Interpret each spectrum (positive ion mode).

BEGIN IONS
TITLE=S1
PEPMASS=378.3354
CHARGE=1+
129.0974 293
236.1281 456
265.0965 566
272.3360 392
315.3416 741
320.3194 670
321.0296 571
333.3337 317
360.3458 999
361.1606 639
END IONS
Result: Composition C22H45NNaO2+; not identified further. This ion alone may not settle the call. Much of the strong signal is not assigned to this ion. Eluted at 1969 s.

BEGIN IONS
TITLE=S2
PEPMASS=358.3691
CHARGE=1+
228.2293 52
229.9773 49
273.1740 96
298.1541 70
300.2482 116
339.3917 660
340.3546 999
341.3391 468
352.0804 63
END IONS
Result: Composition C22H48NO2+; not identified further. Eluted at 1971 s.

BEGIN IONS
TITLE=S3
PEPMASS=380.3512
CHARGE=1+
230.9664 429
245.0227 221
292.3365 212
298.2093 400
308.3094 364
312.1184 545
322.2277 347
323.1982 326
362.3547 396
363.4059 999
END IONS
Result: Best ion formula, uncertain: C22H47NNaO2+. This ion alone may not settle the call. Much of the strong signal is not assigned to this ion. Eluted at 1971 s.

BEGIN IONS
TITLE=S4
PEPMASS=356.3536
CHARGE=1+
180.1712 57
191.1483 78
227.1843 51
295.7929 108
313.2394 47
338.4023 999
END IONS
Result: Best ion formula, uncertain: C22H46NO2+. Much of the strong signal is not assigned to this ion. Eluted at 1975 s.

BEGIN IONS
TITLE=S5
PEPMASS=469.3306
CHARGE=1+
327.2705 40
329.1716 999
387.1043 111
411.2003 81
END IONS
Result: Best ion formula, uncertain: C28H46NaO4+. This scan alone may not settle the call. Eluted at 1976 s.

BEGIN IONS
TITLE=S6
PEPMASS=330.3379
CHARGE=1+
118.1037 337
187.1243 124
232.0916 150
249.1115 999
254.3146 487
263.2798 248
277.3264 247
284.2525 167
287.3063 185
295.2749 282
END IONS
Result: Best ion formula, uncertain: C20H44NO2+. This scan alone may not settle the call. Much of the strong signal is not assigned to this ion. Eluted at 1978 s.

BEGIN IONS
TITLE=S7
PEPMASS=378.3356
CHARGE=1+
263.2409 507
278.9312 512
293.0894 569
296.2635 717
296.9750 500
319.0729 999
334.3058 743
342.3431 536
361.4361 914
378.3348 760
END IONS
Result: Best ion formula, uncertain: C22H45NNaO2+. This ion alone may not settle the call. Much of the strong signal is not assigned to this ion. Eluted at 1978 s.

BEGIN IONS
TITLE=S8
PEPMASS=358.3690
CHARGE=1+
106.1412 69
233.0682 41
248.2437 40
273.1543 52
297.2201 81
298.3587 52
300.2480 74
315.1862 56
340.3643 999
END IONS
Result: Best ion formula, uncertain: C22H48NO2+. Eluted at 1980 s.

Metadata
Source: Homo sapiens
Instrument: LTQ Orbitrap Velos
Time: 48 h
Strain: HEK293T
Treatment: viral protein NSP5 C145A mutant plasmid
Material: cells
Dataset: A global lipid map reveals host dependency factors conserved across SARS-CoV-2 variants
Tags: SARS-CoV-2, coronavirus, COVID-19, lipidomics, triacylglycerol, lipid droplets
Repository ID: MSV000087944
